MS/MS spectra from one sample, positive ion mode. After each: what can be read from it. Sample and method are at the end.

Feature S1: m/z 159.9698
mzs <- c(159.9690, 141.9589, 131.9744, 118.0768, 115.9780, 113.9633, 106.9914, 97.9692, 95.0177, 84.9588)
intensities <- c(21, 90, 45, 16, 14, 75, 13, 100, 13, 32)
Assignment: Likely inorganic or metal-containing ion. tR 36 s.

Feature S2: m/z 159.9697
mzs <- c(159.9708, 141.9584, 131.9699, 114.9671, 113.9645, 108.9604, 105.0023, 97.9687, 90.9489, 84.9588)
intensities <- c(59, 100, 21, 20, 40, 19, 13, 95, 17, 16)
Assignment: Likely inorganic or metal-containing ion. tR 37 s.

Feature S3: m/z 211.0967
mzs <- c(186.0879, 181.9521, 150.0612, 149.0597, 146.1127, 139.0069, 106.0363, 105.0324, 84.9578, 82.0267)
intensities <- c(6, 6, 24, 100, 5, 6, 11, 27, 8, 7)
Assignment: [M+H]+ of C11H14O4, probably 2-(2-Hydroxyethoxy)ethyl benzoate, O=C(OCCOCCO)c1ccccc1. Likely class: Benzene and substituted derivatives. This scan alone may not settle the call. tR 37 s.
Candidates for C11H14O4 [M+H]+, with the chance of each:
2-(2-Hydroxyethoxy)ethyl benzoate, O=C(OCCOCCO)c1ccccc1, p=0.77
other, p=0.23
Fragment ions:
105.0324 C7H5O+ benzoyl
149.0597 C9H9O2+ (loss of C2H6O2)

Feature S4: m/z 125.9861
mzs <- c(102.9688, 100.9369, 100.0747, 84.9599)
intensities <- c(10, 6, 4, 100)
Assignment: Probably not a sample metabolite as such: calcium adduct ion, CaC3H4NO2+. tR 37 s.

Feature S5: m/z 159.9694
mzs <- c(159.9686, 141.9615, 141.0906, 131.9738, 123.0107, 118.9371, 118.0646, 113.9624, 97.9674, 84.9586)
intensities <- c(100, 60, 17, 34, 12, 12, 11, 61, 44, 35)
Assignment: Tentative composition C4H2NO4S+. This scan alone may not settle the call. tR 39 s.

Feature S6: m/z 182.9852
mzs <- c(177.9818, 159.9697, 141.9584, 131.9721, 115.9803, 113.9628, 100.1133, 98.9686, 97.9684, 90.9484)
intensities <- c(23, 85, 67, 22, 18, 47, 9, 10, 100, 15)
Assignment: Likely inorganic or metal-containing ion. tR 40 s.

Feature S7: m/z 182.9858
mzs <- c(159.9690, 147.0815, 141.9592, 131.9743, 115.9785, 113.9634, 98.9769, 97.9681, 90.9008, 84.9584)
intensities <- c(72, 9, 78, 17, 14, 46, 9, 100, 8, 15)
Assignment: Likely inorganic or metal-containing ion. tR 41 s.

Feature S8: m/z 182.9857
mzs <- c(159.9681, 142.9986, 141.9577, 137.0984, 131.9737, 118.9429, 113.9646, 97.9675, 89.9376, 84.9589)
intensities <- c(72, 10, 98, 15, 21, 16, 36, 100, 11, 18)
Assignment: Likely inorganic or metal-containing ion. tR 41 s.

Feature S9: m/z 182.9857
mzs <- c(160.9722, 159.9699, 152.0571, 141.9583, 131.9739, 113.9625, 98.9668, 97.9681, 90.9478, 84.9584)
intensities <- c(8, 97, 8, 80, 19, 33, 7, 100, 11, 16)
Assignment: Likely inorganic or metal-containing ion. tR 42 s.

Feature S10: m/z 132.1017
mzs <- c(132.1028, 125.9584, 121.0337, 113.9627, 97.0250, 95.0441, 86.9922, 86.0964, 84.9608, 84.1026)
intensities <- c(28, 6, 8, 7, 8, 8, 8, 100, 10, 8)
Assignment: Ion C6H14NO2+, likely [M+H]+ of C6H13NO2; structure open. Likely class: Carboxylic acids and derivatives. This scan alone may not settle the call. tR 42 s.
Candidates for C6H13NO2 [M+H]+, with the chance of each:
Leucine, CC(C)CC(N)C(=O)O, p=0.43
Isoleucine, CCC(C)C(N)C(=O)O, p=0.07
other, p=0.50
Fragment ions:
86.0964 C5H12N+ (loss of CH2O2)
132.1028 C6H14NO2+ (precursor)

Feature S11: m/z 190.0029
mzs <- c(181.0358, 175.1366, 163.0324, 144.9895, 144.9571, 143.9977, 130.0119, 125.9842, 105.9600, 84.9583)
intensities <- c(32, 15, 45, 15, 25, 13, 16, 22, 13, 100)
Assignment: Precursor loses CH2O2 to 143.9977. Formula: undetermined. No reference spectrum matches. tR 43 s.

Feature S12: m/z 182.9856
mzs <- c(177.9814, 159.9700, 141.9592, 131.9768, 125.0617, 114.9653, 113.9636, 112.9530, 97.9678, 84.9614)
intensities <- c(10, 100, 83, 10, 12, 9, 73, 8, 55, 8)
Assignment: Likely inorganic or metal-containing ion. tR 44 s.

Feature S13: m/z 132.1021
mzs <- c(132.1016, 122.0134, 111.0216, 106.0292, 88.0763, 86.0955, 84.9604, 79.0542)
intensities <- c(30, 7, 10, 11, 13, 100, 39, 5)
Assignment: Ion C6H14NO2+, likely [M+H]+ of C6H13NO2; structure open. Likely class: Carboxylic acids and derivatives. This scan alone may not settle the call. tR 44 s.
Candidates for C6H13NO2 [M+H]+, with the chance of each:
Leucine, CC(C)CC(N)C(=O)O, p=0.44
Isoleucine, CCC(C)C(N)C(=O)O, p=0.06
other, p=0.50
Fragment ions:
79.0542 C6H7+ (loss of 2 H2O + NH3)
86.0955 C5H12N+ (loss of CH2O2)
88.0763 C4H10NO+ (loss of C2H4O)
132.1016 C6H14NO2+ (precursor)

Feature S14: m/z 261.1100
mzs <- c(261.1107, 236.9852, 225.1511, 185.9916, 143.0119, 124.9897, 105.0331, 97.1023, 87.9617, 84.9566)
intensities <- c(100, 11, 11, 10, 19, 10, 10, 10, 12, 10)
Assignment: Tentative composition C13H18NaO4+. tR 45 s.

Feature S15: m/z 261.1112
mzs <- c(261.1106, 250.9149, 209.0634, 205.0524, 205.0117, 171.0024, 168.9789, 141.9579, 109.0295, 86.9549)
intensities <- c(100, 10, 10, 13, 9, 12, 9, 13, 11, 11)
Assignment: Tentative composition C13H18NaO4+. This ion alone may not settle the call. tR 47 s.

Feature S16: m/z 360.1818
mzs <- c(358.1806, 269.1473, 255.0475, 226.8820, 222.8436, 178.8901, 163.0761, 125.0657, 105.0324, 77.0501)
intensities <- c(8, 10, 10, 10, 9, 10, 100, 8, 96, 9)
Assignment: Tentative composition C20H26NO5+. tR 47 s.
Fragment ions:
105.0324 C7H5O+
163.0761 C10H11O2+

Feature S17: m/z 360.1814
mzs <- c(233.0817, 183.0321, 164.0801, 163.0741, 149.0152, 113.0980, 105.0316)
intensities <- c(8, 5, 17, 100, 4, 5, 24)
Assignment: Ion formula C20H26NO5+; adduct and structure open. This scan alone may not settle the call. tR 47 s.

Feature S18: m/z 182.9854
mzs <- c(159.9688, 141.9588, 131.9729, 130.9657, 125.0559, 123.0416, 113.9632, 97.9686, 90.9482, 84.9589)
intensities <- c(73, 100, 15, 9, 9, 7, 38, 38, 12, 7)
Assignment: Likely inorganic or metal-containing ion. tR 48 s.

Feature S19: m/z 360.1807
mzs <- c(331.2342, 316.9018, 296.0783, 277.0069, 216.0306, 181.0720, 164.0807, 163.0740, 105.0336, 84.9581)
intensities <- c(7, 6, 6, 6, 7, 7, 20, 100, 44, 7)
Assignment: Ion formula C20H26NO5+; adduct and structure open. This scan alone may not settle the call. tR 49 s.

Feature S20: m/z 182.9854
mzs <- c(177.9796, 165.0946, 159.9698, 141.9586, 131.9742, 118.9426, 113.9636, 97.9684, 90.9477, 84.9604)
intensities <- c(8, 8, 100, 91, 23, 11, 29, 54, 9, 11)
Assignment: Likely inorganic or metal-containing ion. tR 50 s.

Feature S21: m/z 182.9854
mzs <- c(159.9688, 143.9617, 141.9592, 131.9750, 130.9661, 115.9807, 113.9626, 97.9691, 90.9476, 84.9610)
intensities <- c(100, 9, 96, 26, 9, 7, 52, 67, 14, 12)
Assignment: Likely inorganic or metal-containing ion. tR 55 s.

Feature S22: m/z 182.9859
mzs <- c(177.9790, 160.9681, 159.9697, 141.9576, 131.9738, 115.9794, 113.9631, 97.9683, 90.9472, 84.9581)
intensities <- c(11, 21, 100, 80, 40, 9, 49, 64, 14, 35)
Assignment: Likely inorganic or metal-containing ion. tR 57 s.

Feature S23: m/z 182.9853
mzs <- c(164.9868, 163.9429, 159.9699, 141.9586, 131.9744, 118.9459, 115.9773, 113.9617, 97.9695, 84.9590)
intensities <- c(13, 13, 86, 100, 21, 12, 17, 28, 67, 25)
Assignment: Likely inorganic or metal-containing ion. This scan alone may not settle the call. tR 58 s.

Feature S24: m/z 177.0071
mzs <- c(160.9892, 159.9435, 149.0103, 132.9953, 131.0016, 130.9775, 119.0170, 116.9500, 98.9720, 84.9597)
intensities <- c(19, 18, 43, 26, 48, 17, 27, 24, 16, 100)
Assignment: Precursor loses CH2O2 to 131.0016. Formula: undetermined. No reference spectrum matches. tR 58 s.

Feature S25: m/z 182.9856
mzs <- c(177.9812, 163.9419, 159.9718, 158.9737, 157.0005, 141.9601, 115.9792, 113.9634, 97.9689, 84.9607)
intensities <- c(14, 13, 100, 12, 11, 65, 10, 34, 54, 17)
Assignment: Likely inorganic or metal-containing ion. tR 64 s.

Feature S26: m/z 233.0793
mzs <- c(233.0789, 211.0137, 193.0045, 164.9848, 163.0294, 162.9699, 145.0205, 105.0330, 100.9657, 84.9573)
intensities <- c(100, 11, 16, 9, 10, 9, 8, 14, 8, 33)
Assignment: Ion formula C11H14NaO4+; adduct and structure open. This ion alone may not settle the call. tR 65 s.

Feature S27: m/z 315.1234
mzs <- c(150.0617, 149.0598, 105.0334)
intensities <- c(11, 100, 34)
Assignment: [M+H]+ of C18H18O5, probably Diethylene glycol dibenzoate, O=C(OCCOCCOC(=O)c1ccccc1)c1ccccc1. tR 65 s.
Candidates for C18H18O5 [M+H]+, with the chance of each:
Diethylene glycol dibenzoate, O=C(OCCOCCOC(=O)c1ccccc1)c1ccccc1, p=0.84
other, p=0.16
Fragment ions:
105.0334 C7H5O+ benzoyl
149.0598 C9H9O2+

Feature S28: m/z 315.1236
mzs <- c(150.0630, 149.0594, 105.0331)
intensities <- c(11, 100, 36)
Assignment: Tentatively Diethylene glycol dibenzoate, O=C(OCCOCCOC(=O)c1ccccc1)c1ccccc1 (C18H18O5, [M+H]+). This ion alone may not settle the call. tR 66 s.
Fragment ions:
105.0331 C7H5O+
149.0594 C9H9O2+

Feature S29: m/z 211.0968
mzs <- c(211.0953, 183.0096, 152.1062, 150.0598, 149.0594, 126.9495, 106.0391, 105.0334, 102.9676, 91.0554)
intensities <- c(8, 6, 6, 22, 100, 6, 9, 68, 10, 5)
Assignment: [M+H]+ of C11H14O4, probably 2-(2-Hydroxyethoxy)ethyl benzoate, O=C(OCCOCCO)c1ccccc1. Likely class: Benzene and substituted derivatives. This scan alone may not settle the call. tR 67 s.
Candidates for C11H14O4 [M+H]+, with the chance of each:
2-(2-Hydroxyethoxy)ethyl benzoate, O=C(OCCOCCO)c1ccccc1, p=0.77
other, p=0.23
Fragment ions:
105.0334 C7H5O+ benzoyl
149.0594 C9H9O2+ (loss of C2H6O2)
211.0953 C11H15O4+ (precursor)

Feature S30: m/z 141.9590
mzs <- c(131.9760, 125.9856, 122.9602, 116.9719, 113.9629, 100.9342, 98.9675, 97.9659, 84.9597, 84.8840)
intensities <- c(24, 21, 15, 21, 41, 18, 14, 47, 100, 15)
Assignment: Likely inorganic or metal-containing ion. tR 67 s.

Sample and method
MS platform: maXis
Sample: run type: blank
Study: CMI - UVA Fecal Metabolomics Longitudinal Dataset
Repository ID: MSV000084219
